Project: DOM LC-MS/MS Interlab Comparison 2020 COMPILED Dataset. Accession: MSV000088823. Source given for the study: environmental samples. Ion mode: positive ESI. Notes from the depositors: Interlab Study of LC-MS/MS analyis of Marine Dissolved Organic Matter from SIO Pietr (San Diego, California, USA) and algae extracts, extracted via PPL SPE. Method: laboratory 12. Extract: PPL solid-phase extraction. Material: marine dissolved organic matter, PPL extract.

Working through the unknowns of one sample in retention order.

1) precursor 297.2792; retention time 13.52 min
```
* 55.0554:38.3 C4H7+
* 57.0711:78.2 C4H9+
* 67.0554:42.9 C5H7+
* 69.0711:91.5 C5H9+
* 71.0867:52.5 C5H11+
* 79.0556:17.1
* 81.0710:89.2 C6H9+
* 83.0866:99.1 C6H11+
* 85.1024:27.9 C6H13+
* 87.0451:21.3 C4H7O2+
* 93.0708:40.9 C7H9+
* 95.0865:100.0 C7H11+
* 97.0658:33.8 C6H9O+
* 97.1022:84.9 C7H13+
* 107.0865:58.1 C8H11+
* 109.1021:70.0 C8H13+
* 111.0815:29.2 C7H11O+
* 111.1176:33.7 C8H15+
* 121.1021:80.8
* 123.1175:34.9 C9H15+
* 125.0968:24.5 C8H13O+
* 135.1175:72.4 C10H15+
* 139.1122:25.5 C9H15O+
* 149.1331:50.0 C11H17+
* 163.1488:27.4 C12H19+
* 247.2427:74.4 C18H31+ (loss of CH6O2)
* 256.2658:16.6
* 265.2545:41.1 C18H33O+ (loss of CH4O)
```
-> Tentatively the lipid FA 18:1 methyl ester (C19H36O2, [M+H]+).

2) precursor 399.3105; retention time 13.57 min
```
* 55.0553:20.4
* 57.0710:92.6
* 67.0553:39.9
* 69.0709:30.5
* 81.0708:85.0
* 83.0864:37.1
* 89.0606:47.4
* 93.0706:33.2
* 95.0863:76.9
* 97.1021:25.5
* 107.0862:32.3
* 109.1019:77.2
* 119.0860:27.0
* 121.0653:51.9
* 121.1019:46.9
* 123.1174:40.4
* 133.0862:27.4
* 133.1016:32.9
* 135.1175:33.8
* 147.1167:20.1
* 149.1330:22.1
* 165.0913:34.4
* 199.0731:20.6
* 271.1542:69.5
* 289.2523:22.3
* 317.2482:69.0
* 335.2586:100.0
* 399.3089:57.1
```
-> Small ions: 149.1330 C11H17+, 135.1175 C10H15+, 123.1174 C9H15+, 121.0653 C8H9O+, 119.0860 C9H11+, 109.1019 C8H13+, 107.0862 C8H11+, 97.1021 C7H13+, 95.0863 C7H11+, 93.0706 C7H9+, 89.0606 C4H9O2+, 83.0864 C6H11+, 81.0708 C6H9+. Possible markers: 89.0606 (polyethylene glycol unit). Formula: undetermined. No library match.

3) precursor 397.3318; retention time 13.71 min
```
* 55.0554:13.8 C4H7+
* 57.0711:18.4 C4H9+
* 67.0554:28.2 C5H7+
* 69.0710:27.9 C5H9+
* 71.0866:10.7 C5H11+
* 79.0553:14.8 C6H7+
* 81.0710:58.5 C6H9+
* 83.0866:27.8 C6H11+
* 89.0608:15.9
* 93.0709:26.6 C7H9+
* 95.0865:61.6 C7H11+
* 97.0657:12.7 C6H9O+
* 97.1024:16.3 C7H13+
* 107.0863:33.8 C8H11+
* 109.1021:40.0 C8H13+
* 119.0863:28.1 C9H11+
* 121.1020:51.0
* 123.1175:25.3 C9H15+
* 133.1017:17.1
* 135.1174:49.1 C10H15+
* 147.1179:12.1 C11H15+
* 149.1333:23.6 C11H17+
* 163.1490:11.7 C12H19+
* 315.2690:19.3 C22H35O+ (loss of C2H10O3)
* 333.2799:100.0 C22H37O2+ (loss of C2H8O2)
* 334.2838:12.3
* 347.2961:13.3 C23H39O2+ (loss of CH6O2)
* 365.3061:25.1 C23H41O3+ (loss of CH4O)
```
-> Likely formula C24H44O4 ([M+H]+, ion C24H45O4+). Class: Fatty Acyls.
Chance of each structure for C24H44O4 [M+H]+: dimethyl (E)-docos-11-enedioate, COC(=O)CCCCCCCCCC=CCCCCCCCCCC(=O)OC: 0.44; something else: 0.56

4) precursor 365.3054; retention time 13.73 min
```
* 57.0710:14.2 C4H9+
* 67.0553:16.2 C5H7+
* 69.0710:19.4 C5H9+
* 79.0554:11.6 C6H7+
* 81.0709:33.8 C6H9+
* 83.0865:17.6 C6H11+
* 89.0607:79.3
* 93.0708:11.2 C7H9+
* 95.0865:39.2 C7H11+
* 97.1020:11.7 C7H13+
* 107.0864:20.6 C8H11+
* 109.1020:22.8 C8H13+
* 119.0863:13.6 C9H11+
* 121.1020:30.7
* 123.1179:12.8 C9H15+
* 133.0865:11.8
* 133.1016:12.0
* 135.1174:27.6 C10H15+
* 149.1331:14.5 C11H17+
* 151.0971:67.6
* 221.1544:11.6 C14H21O2+
* 235.1694:12.5 C15H23O2+
* 249.1854:19.5 C16H25O2+
* 305.2485:57.9 C20H33O2+ (loss of C3H8O)
* 333.2430:100.0
* 333.2801:38.5 C22H37O2+ (loss of CH4O)
* 334.2466:17.4
* 365.3085:13.2 precursor
```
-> Ion formula C23H41O3+; adduct and structure open.

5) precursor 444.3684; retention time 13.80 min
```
* 57.0711:80.3 C4H9+
* 67.0553:18.5 C5H7+
* 69.0710:22.5 C5H9+
* 81.0709:45.2 C6H9+
* 83.0866:25.3 C6H11+
* 89.0607:100.0
* 93.0709:20.8 C7H9+
* 95.0865:63.3 C7H11+
* 97.1022:21.6 C7H13+
* 107.0863:25.1 C8H11+
* 109.1021:47.3 C8H13+
* 121.0656:79.2 C8H9O+
* 121.1018:26.0
* 123.1176:34.2 C9H15+
* 133.0866:69.0
* 133.1019:18.5
* 135.1174:20.6 C10H15+
* 149.1327:18.3 C11H17+
* 165.0918:49.5 C10H13O2+
* 209.1178:18.8 C12H17O3+
* 233.1911:22.2 C16H25O+
* 277.2178:25.0
* 315.1815:93.9
* 345.2801:47.4 C23H37O2+ (loss of C2H13NO3)
* 359.0307:20.7
* 363.2894:27.6
* 377.3068:20.9 C24H41O3+ (loss of CH9NO2)
* 427.3054:26.1
```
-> Likely formula C25H46O5 ([M+NH4]+, ion C25H50NO5+).

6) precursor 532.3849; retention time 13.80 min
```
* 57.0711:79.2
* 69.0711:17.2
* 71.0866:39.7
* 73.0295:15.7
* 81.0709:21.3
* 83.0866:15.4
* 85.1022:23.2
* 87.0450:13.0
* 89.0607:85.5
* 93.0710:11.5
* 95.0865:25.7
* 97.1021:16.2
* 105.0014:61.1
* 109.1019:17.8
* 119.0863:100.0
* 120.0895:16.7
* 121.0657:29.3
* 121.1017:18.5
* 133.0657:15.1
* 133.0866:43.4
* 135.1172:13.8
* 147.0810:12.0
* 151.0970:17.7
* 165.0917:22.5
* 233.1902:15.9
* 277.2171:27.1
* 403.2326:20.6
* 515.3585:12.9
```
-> Small ions: 135.1172 C10H15+, 121.0657 C8H9O+, 119.0863 C9H11+, 109.1019 C8H13+, 97.1021 C7H13+, 95.0865 C7H11+, 89.0607 C4H9O2+, 87.0450 C4H7O2+, 85.1022 C6H13+, 81.0709 C6H9+. Possible markers: 89.0607 (polyethylene glycol unit). Formula: undetermined. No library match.

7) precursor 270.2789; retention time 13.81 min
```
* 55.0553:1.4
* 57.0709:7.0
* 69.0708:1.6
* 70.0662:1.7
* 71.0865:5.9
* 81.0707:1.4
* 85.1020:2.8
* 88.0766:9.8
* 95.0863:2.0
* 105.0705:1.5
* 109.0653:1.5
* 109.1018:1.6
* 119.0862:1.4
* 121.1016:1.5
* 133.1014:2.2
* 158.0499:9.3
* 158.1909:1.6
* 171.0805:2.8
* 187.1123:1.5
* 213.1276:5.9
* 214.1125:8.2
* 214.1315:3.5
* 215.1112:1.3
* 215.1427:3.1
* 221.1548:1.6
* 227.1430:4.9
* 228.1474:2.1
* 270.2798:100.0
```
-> Ion formula C17H36NO+; adduct and structure open. A better scan would help confirm this.

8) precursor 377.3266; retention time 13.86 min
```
* 57.0711:14.5 C4H9+
* 69.0709:8.3 C5H9+
* 71.0866:8.6 C5H11+
* 81.0709:10.3 C6H9+
* 83.0865:5.7 C6H11+
* 85.0658:4.3 C5H9O+
* 85.1022:6.9 C6H13+
* 89.0607:100.0
* 95.0864:10.2 C7H11+
* 97.1021:3.9
* 105.0707:4.0 C8H9+
* 107.0712:11.2 C4H11O3+
* 107.0863:4.6 C8H11+
* 109.0656:3.9
* 109.1018:8.1 C8H13+
* 119.0859:4.4 C9H11+
* 121.1020:5.3
* 123.1173:6.1 C9H15+
* 133.0865:37.8
* 135.1176:4.7 C10H15+
* 145.1016:4.2
* 147.1174:4.6 C11H15+
* 151.0971:21.8 C6H15O4+
* 177.1130:5.4
* 195.1235:41.7 C8H19O5+
* 261.1858:7.8
* 289.2170:9.7
* 345.2440:7.6
```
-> Tentatively 2-[2-[2-(2-tridecoxyethoxy)ethoxy]ethoxy]ethanol, CCCCCCCCCCCCCOCCOCCOCCOCCO or a related isomer (C21H44O5, [M+H]+). Class: Organooxygen compounds.
Chance of each structure for C21H44O5 [M+H]+: 2-[2-[2-(2-tridecoxyethoxy)ethoxy]ethoxy]ethanol, CCCCCCCCCCCCCOCCOCCOCCOCCO: 0.35; something else: 0.65

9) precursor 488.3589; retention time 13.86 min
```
* 57.0711:64.9 C4H9+
* 69.0709:15.5 C5H9+
* 71.0865:10.3 C5H11+
* 81.0710:21.1 C6H9+
* 83.0866:14.7 C6H11+
* 89.0607:100.0
* 93.0707:12.4 C7H9+
* 95.0865:24.3 C7H11+
* 97.1021:13.0 C7H13+
* 107.0711:9.9 C4H11O3+
* 107.0864:16.5 C8H11+
* 109.1019:23.1 C8H13+
* 119.0861:12.8 C9H11+
* 121.0656:43.5 C8H9O+
* 121.1020:14.6
* 123.1176:12.3 C9H15+
* 133.0865:53.7
* 133.1019:10.7
* 135.1172:12.3 C10H15+
* 147.0813:13.8 C10H11O+
* 149.1329:10.0 C11H17+
* 165.0916:35.2 C10H13O2+
* 177.1128:15.5
* 209.1179:12.5 C12H17O3+
* 233.1901:17.9 C16H25O+
* 277.2176:31.4
* 359.2076:57.6 C18H31O7+
* 471.3305:24.3
```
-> Tentatively CC(C)(C)CC(C)(C)c1ccc(OCCOCCOCCOCCOCCOCCO)cc1 or a related isomer (C26H46O7, [M+NH4]+).
Chance of each structure for C26H46O7 [M+NH4]+: CC(C)(C)CC(C)(C)c1ccc(OCCOCCOCCOCCOCCOCCO)cc1: 0.41; something else: 0.59

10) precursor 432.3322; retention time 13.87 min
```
* 69.0710:53.6 C5H9+
* 81.0709:48.6 C6H9+
* 83.0866:71.5 C6H11+
* 93.0709:23.5 C7H9+
* 95.0865:55.2 C7H11+
* 97.0659:25.1 C6H9O+
* 97.1021:54.5 C7H13+
* 107.0864:44.3 C8H11+
* 109.1020:36.2 C8H13+
* 111.0813:67.7 C7H11O+
* 119.0863:27.5 C9H11+
* 121.1018:46.7
* 125.0968:71.7 C8H13O+
* 129.0916:31.1 C7H13O2+
* 135.1175:34.4 C10H15+
* 139.1121:31.4 C9H15O+
* 143.0710:49.3 C7H11O3+
* 149.1332:30.8 C11H17+
* 153.1279:23.5 C10H17O+
* 157.0869:26.9 C8H13O3+
* 163.1486:24.2 C12H19+
* 175.0975:31.5 C8H15O4+
* 189.1130:87.4 C9H17O4+
* 203.1285:100.0 C10H19O4+
* 217.1437:48.2 C11H21O4+
* 231.1599:43.9 C12H23O4+
* 245.1759:54.0 C13H25O4+
* 259.1912:41.3 C14H27O4+
```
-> Likely formula C23H42O6 ([M+NH4]+, ion C23H46NO6+).

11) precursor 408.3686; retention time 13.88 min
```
* 57.0711:7.8 C4H9+
* 67.0553:3.4
* 69.0710:6.1 C5H9+
* 71.0868:5.3 C5H11+
* 81.0707:6.7 C6H9+
* 83.0865:7.0 C6H11+
* 85.1021:3.8
* 89.0607:100.0
* 90.0640:3.7
* 93.0708:3.1
* 95.0865:8.7 C7H11+
* 97.1020:3.7
* 107.0712:10.5 C4H11O3+
* 107.0863:4.5 C8H11+
* 109.1021:7.6 C8H13+
* 119.0864:3.1
* 121.1019:4.3
* 123.1175:5.6 C9H15+
* 133.0866:50.7
* 135.1176:3.6
* 137.0968:3.5
* 147.1174:3.4
* 151.0972:8.4 C6H15O4+
* 177.1128:7.7
* 195.1235:92.3 C8H19O5+
* 196.1268:4.8
* 197.1909:6.7 C13H25O+
* 213.1235:3.4
```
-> Likely formula C22H46O5 ([M+NH4]+, ion C22H50NO5+). Class: Organooxygen compounds.
Chance of each structure for C22H46O5 [M+NH4]+: 2-[2-[2-(2-tetradecoxyethoxy)ethoxy]ethoxy]ethanol, CCCCCCCCCCCCCCOCCOCCOCCOCCO: 0.12; CCCCCCCCCCCCC(C)OCCOCCOCCOCCO (in silico): 0.03; something else: 0.85

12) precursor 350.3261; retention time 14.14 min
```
* 55.0553:7.5 C4H7+
* 57.0709:10.8 C4H9+
* 67.0552:6.1 C5H7+
* 69.0709:15.1 C5H9+
* 71.0866:6.3 C5H11+
* 81.0709:12.8 C6H9+
* 83.0865:9.5 C6H11+
* 85.0656:5.1 C5H9O+
* 89.0605:89.3
* 93.0705:7.2 C7H9+
* 95.0864:13.9 C7H11+
* 97.1019:12.0 C7H13+
* 107.0712:6.3 C4H11O3+
* 107.0863:6.9 C8H11+
* 109.1017:15.0 C8H13+
* 111.1176:6.5 C8H15+
* 119.0858:5.9 C9H11+
* 121.1018:6.8
* 123.1173:5.3 C9H15+
* 125.0966:4.8 C8H13O+
* 133.0863:13.8
* 133.1013:6.4
* 135.1172:5.3 C10H15+
* 149.1328:4.7 C11H17+
* 151.0968:100.0 C6H15O4+
* 191.1070:4.9
* 233.1550:7.7
* 319.2262:5.4
```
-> Tentatively 2-[2-(2-tridecoxyethoxy)ethoxy]ethanol, CCCCCCCCCCCCCOCCOCCOCCO or a related isomer (C19H40O4, [M+NH4]+).
Chance of each structure for C19H40O4 [M+NH4]+: 2-[2-(2-tridecoxyethoxy)ethoxy]ethanol, CCCCCCCCCCCCCOCCOCCOCCO: 0.27; 2-[2-(2-tridecan-2-yloxyethoxy)ethoxy]ethanol, CCCCCCCCCCCC(C)OCCOCCOCCO: 0.05; 2-[2-[2-(11-methyldodecoxy)ethoxy]ethoxy]ethanol, CC(C)CCCCCCCCCCOCCOCCOCCO: 0.04; something else: 0.64

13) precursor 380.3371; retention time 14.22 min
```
* 57.0710:8.4 C4H9+
* 67.0553:3.8
* 69.0710:6.9 C5H9+
* 71.0865:4.9 C5H11+
* 81.0709:7.7 C6H9+
* 83.0865:6.2 C6H11+
* 85.1022:3.5
* 89.0607:100.0
* 93.0708:4.6 C7H9+
* 95.0863:10.8 C7H11+
* 97.1019:4.3 C7H13+
* 107.0711:10.5 C4H11O3+
* 107.0863:4.6 C8H11+
* 109.1018:8.8 C8H13+
* 119.0862:4.8 C9H11+
* 121.1018:7.0
* 123.0809:3.7
* 123.1175:4.8 C9H15+
* 133.0865:49.4
* 135.1171:3.8
* 147.1175:3.8
* 151.0972:8.6 C6H15O4+
* 177.1131:11.0
* 195.1234:99.0 C8H19O5+
* 196.1271:5.4
* 347.2589:3.5
* 349.2744:3.6
* 361.2530:3.9
```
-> [M+NH4]+ of C20H42O5; probably 3,6,9,12-Tetraoxatetracosan-1-ol, CCCCCCCCCCCCOCCOCCOCCOCCO or a near isomer. Class: Organooxygen compounds.
Chance of each structure for C20H42O5 [M+NH4]+: 3,6,9,12-Tetraoxatetracosan-1-ol, CCCCCCCCCCCCOCCOCCOCCOCCO: 0.33; 2-[2-[2-(2-dodecan-2-yloxyethoxy)ethoxy]ethoxy]ethanol, CCCCCCCCCCC(C)OCCOCCOCCOCCO: 0.09; 2-[2-[2-(2-dodecan-3-yloxyethoxy)ethoxy]ethoxy]ethanol, CCCCCCCCCC(CC)OCCOCCOCCOCCO: 0.06; something else: 0.52

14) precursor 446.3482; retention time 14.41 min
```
* 67.0555:25.8 C5H7+
* 69.0710:58.5 C5H9+
* 81.0709:62.8 C6H9+
* 83.0865:56.2 C6H11+
* 93.0708:39.1 C7H9+
* 95.0865:63.0 C7H11+
* 97.0656:26.6 C6H9O+
* 97.1022:55.7 C7H13+
* 107.0865:40.6 C8H11+
* 109.1020:52.2 C8H13+
* 121.1019:81.6
* 125.0968:62.2 C8H13O+
* 135.1174:59.4 C10H15+
* 139.1123:77.7 C9H15O+
* 149.1331:45.3 C11H17+
* 153.1278:36.2 C10H17O+
* 163.1487:37.3 C12H19+
* 167.1438:31.1 C11H19O+
* 181.1592:25.5 C12H21O+
* 189.1132:28.6 C9H17O4+
* 199.1339:28.1 C11H19O3+
* 203.1286:98.6 C10H19O4+
* 217.1441:100.0 C11H21O4+
* 231.1598:75.4 C12H23O4+
* 245.1757:86.0 C13H25O4+
* 259.1914:93.7 C14H27O4+
* 273.2061:37.6
* 347.2962:32.8 C23H39O2+ (loss of CH9NO4)
```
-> Likely formula C24H44O6 ([M+NH4]+, ion C24H48NO6+). Class: Fatty Acyls.

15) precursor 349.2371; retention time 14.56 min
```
* 57.0346:10.6 C3H5O+
* 57.0709:12.8 C4H9+
* 67.0552:9.8 C5H7+
* 69.0709:19.0 C5H9+
* 81.0709:13.4 C6H9+
* 83.0864:9.5 C6H11+
* 85.0656:10.1 C5H9O+
* 89.0606:55.0
* 93.0706:16.2 C7H9+
* 95.0865:13.4 C7H11+
* 97.0656:10.0 C6H9O+
* 107.0861:16.2 C8H11+
* 109.1020:10.8 C8H13+
* 135.1171:29.8 C10H15+
* 149.0962:12.3 C10H13O+
* 151.0970:56.9 C6H15O4+
* 153.1280:17.8 C10H17O+
* 163.0757:42.8 C10H11O2+
* 175.1125:10.1 C12H15O+
* 191.1070:20.4 C12H15O2+
* 231.1596:28.0 C12H23O4+
* 233.1536:27.9
* 261.1854:100.0 C17H25O2+ (loss of C4H8O2)
* 262.1885:12.7
* 289.2150:11.1
* 317.2122:76.5 C20H29O3+ (loss of CH4O)
* 318.2153:11.0
* 349.2416:14.9 precursor
```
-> Likely formula C21H32O4 ([M+H]+, ion C21H33O4+).

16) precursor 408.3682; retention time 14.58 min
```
* 57.0710:5.3 C4H9+
* 69.0709:4.8 C5H9+
* 71.0865:5.5 C5H11+
* 81.0708:7.7 C6H9+
* 83.0865:4.5 C6H11+
* 85.0656:3.0
* 89.0605:100.0
* 90.0639:3.4
* 95.0862:8.5 C7H11+
* 107.0710:10.9 C4H11O3+
* 107.0863:3.1
* 109.1018:7.3 C8H13+
* 119.0861:3.4
* 121.1019:3.3
* 123.1173:3.8
* 133.0864:46.7
* 151.0969:7.2 C6H15O4+
* 177.1132:8.9
* 195.1231:87.0 C8H19O5+
* 196.1265:4.4
* 197.1911:5.4 C13H25O+
* 212.1192:3.0
* 213.1226:4.7
```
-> Tentatively 2-[2-[2-(2-tetradecoxyethoxy)ethoxy]ethoxy]ethanol, CCCCCCCCCCCCCCOCCOCCOCCOCCO or a related isomer (C22H46O5, [M+NH4]+). Class: Organooxygen compounds.
Chance of each structure for C22H46O5 [M+NH4]+: 2-[2-[2-(2-tetradecoxyethoxy)ethoxy]ethoxy]ethanol, CCCCCCCCCCCCCCOCCOCCOCCOCCO: 0.61; something else: 0.39

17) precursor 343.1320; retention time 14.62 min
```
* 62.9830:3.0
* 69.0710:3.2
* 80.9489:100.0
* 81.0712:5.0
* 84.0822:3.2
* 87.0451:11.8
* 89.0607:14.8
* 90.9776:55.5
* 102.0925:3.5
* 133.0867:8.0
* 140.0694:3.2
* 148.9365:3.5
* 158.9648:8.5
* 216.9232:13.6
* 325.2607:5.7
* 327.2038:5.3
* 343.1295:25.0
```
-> Small ions: 89.0607 C4H9O2+, 87.0451 C4H7O2+. Formula: undetermined. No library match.

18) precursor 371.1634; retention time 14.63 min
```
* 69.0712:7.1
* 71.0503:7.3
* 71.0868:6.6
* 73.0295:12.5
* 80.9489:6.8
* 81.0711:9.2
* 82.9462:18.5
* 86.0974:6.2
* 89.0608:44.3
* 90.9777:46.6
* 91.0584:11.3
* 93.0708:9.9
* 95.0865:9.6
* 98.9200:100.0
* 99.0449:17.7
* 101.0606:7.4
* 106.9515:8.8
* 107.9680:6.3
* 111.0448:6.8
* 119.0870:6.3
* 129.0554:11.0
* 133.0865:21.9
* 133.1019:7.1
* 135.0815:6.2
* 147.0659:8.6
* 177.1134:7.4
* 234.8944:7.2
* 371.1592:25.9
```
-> Small ions: 147.0659 C6H11O4+, 129.0554 C6H9O3+, 111.0448 C6H7O2+, 101.0606 C5H9O2+, 99.0449 C5H7O2+, 95.0865 C7H11+, 93.0708 C7H9+, 89.0608 C4H9O2+, 86.0974 C5H12N+. Possible markers: 89.0608 (polyethylene glycol unit). Formula: undetermined. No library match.

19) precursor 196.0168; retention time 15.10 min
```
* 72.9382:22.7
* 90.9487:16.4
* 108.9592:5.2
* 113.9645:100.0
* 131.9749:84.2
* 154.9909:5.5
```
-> Likely inorganic or metal-containing ion.

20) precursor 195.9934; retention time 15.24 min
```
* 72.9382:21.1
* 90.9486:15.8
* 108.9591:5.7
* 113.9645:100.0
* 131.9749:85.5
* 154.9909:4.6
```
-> Likely inorganic or metal-containing ion.
